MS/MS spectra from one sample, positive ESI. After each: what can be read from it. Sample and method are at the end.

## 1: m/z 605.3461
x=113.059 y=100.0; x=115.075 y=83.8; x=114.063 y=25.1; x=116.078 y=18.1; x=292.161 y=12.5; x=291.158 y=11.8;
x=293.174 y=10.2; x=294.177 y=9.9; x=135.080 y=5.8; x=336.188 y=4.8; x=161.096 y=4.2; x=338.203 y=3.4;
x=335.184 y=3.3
By mass alone: 135.080 C9H11O+, 115.075 C6H11O2+, 113.059 C6H9O2+. No formula scored well. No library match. RT 358 s.

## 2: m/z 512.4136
x=89.059 y=100.0 C4H9O2+; x=133.086 y=55.0 C6H13O3+; x=177.112 y=18.7 C8H17O4+; x=85.101 y=18.2 C6H13+; x=495.388 y=15.7 C26H55O8+ (loss of NH3); x=327.201 y=8.5 C14H31O8+;
x=113.059 y=7.7 C6H9O2+; x=257.247 y=6.4 C16H33O2+; x=301.273 y=5.4; x=117.091 y=4.6 C6H13O2+; x=221.137 y=3.5; x=97.101 y=3.1
Likely Dodecylheptaglycol, CCCCCCCCCCCCOCCOCCOCCOCCOCCOCCOCCO or a close isomer (C26H54O8, [M+NH4]+). Likely class: Organooxygen compounds. (p = 0.70). RT 347 s.
Structure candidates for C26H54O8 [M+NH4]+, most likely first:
Dodecylheptaglycol, CCCCCCCCCCCCOCCOCCOCCOCCOCCOCCOCCO: 70%
not listed: 30%

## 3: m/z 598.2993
x=143.070 y=100.0 C7H11O3+; x=173.096 y=46.2 C12H13O+; x=211.096 y=16.8 C11H15O4+; x=277.142 y=12.1 C16H21O4+; x=259.132 y=7.9 C16H19O3+; x=305.152 y=5.2 C21H21O2+;
x=191.106 y=5.1 C12H15O2+; x=495.236 y=5.1 C29H35O7+
[M+NH4]+ of C33H40O9; best candidate, uncertain: C=C(C)C(=O)OCC(O)COc1ccc(C(C)(C)c2ccc(OCC(COC(=O)C(=C)C)OC(=O)C(=C)C)cc2)cc1. (p = 0.70). RT 361 s.
Structure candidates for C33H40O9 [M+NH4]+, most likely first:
C=C(C)C(=O)OCC(O)COc1ccc(C(C)(C)c2ccc(OCC(COC(=O)C(=C)C)OC(=O)C(=C)C)cc2)cc1: 70%
C=C(C)OC(=O)CC(O)COc1ccc(C(C)(C)c2ccc(OCC(COC(=O)C(=C)C)OC(=O)C(=C)C)cc2)cc1: 5%
not listed: 25%

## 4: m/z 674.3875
x=113.059 y=100.0 C6H9O2+; x=88.076 y=22.4; x=90.055 y=22.4; x=135.080 y=10.0 C9H11O+; x=113.096 y=9.7 C7H13O+; x=89.060 y=8.9;
x=185.117 y=8.3 C10H17O3+; x=291.158 y=4.7 C17H23O4+; x=161.096 y=4.6 C11H13O+; x=99.044 y=4.5 C5H7O2+; x=141.091 y=3.9; x=90.091 y=3.6;
x=114.063 y=3.4; x=89.079 y=3.2; x=317.125 y=3.0
Ion formula probably C37H56NO10+. Likely class: Benzene and substituted derivatives. (p = 0.81). RT 355 s.

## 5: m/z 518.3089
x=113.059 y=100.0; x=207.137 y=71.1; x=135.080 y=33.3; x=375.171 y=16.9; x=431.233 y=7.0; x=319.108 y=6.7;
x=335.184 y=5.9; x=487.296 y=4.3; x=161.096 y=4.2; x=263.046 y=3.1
Candidate ion formulas, none certain: C29H44NO7+ 0.65. Under C29H44NO7+: main product ions: 335.184 C19H27O5+, 207.137 C13H19O2+, 161.096 C11H13O+, 135.080 C9H11O+, 113.059 C6H9O2+. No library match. RT 347 s.

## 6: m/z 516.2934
x=113.059 y=100.0 C6H9O2+; x=161.096 y=29.2 C11H13O+; x=205.122 y=10.7 C13H17O2+
C29H42NO7+; most likely C29H38O7 as [M+NH4]+. No structure assigned. (p = 0.87). RT 354 s.

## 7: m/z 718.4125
x=113.059 y=100.0 C6H9O2+; x=718.414 y=16.7 precursor; x=113.096 y=11.2 C7H13O+; x=291.158 y=6.6 C17H23O4+; x=335.184 y=6.5 C19H27O5+; x=99.044 y=6.5 C5H7O2+;
x=185.116 y=6.3 C10H17O3+; x=135.080 y=6.2 C9H11O+; x=161.096 y=5.6 C11H13O+; x=88.076 y=3.5; x=95.085 y=3.3; x=205.122 y=3.0;
x=133.086 y=3.0
Ion formula probably C39H60NO11+. (p = 0.51). RT 351 s.

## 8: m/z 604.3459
x=113.059 y=100.0 C6H9O2+; x=161.095 y=17.0 C11H13O+; x=205.122 y=13.0 C13H17O2+; x=291.158 y=12.3 C17H23O4+; x=135.080 y=8.7 C9H11O+; x=187.111 y=5.8 C13H15O+;
x=231.137 y=3.8; x=207.137 y=3.6; x=89.059 y=3.4; x=87.044 y=3.2; x=335.184 y=3.1
Ion formula probably C33H50NO9+. This ion alone may not settle the call. (p = 0.85). RT 346 s.

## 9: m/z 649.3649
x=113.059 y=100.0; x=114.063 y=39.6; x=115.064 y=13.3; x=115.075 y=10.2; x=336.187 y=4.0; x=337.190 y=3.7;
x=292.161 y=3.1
By mass alone: 115.075 C6H11O2+, 113.059 C6H9O2+. No formula scored well. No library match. RT 353 s.

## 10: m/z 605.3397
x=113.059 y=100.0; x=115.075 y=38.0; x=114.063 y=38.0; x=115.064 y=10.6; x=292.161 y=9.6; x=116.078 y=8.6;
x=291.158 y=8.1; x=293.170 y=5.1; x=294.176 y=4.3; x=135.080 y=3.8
By mass alone: 115.075 C6H11O2+, 113.059 C6H9O2+. No formula scored well. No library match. RT 357 s.

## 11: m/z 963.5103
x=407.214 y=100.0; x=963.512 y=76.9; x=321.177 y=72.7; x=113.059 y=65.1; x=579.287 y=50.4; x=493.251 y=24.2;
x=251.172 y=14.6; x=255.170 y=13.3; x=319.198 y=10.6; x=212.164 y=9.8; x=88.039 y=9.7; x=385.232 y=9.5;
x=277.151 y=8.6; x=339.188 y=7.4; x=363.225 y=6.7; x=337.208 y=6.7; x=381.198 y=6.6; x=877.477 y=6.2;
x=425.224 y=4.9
By mass alone: 113.059 C6H9O2+, 88.039 C3H6NO2+. No formula scored well. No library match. RT 346 s.

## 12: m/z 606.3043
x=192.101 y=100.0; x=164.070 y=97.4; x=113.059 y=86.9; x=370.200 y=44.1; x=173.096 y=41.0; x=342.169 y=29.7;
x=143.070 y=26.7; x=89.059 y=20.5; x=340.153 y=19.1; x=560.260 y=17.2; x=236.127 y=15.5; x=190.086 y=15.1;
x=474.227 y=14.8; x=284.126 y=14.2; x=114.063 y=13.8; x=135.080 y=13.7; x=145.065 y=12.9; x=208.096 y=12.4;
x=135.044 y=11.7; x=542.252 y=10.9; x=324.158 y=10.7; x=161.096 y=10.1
Candidate ion formulas, none certain: C35H44NO8+ 0.55. Under C35H44NO8+: fragments: 542.252 C33H36NO6+, 474.227 C29H32NO5+, 370.200 C22H28NO4+, 342.169 C20H24NO4+, 340.153 C20H22NO4+, 324.158 C20H22NO3+, 284.126 C17H18NO3+, 236.127 C13H18NO3+, 208.096 C11H14NO3+, 192.101 C11H14NO2+, 190.086 C11H12NO2+, 173.096 C12H13O+, 164.070 C9H10NO2+, 161.096 C11H13O+, 145.065 C10H9O+, 143.070 C7H11O3+, 135.080 C9H11O+, 135.044 C8H7O2+, 113.059 C6H9O2+. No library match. RT 344 s.

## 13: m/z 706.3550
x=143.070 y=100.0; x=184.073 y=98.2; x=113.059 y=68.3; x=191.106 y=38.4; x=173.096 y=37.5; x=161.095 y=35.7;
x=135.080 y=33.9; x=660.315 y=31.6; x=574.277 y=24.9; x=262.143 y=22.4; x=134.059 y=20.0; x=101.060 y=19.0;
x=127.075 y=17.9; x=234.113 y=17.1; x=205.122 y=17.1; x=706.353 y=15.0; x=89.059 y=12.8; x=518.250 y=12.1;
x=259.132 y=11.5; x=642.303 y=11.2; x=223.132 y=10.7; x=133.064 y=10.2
Mass differences fit C2H6O to 660.315. By mass alone: 143.070 C7H11O3+, 135.080 C9H11O+, 127.075 C7H11O2+, 113.059 C6H9O2+, 101.060 C5H9O2+, 89.059 C4H9O2+. Candidate ion formulas, none certain: C40H52NO10+ 0.23; C33H57NO13P+ 0.21. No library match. RT 348 s.

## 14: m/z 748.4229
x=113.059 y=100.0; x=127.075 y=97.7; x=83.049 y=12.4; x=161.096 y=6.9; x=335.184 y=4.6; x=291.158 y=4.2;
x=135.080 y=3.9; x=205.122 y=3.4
By mass alone: 127.075 C7H11O2+, 113.059 C6H9O2+, 83.049 C5H7O+. Candidate ion formulas, none certain: C40H62NO12+ 0.38; C33H67NO15P+ 0.19. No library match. RT 351 s.

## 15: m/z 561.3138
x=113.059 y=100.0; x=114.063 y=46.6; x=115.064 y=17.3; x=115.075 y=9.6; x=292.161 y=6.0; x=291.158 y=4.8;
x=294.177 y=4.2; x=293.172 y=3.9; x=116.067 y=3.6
By mass alone: 115.075 C6H11O2+, 113.059 C6H9O2+. No formula scored well. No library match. RT 360 s.

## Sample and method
Source: Homo sapiens
Instrument: Q Exactive
Sample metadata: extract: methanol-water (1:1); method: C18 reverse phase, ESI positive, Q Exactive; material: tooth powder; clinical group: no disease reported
Title: phase2 1000 teeth
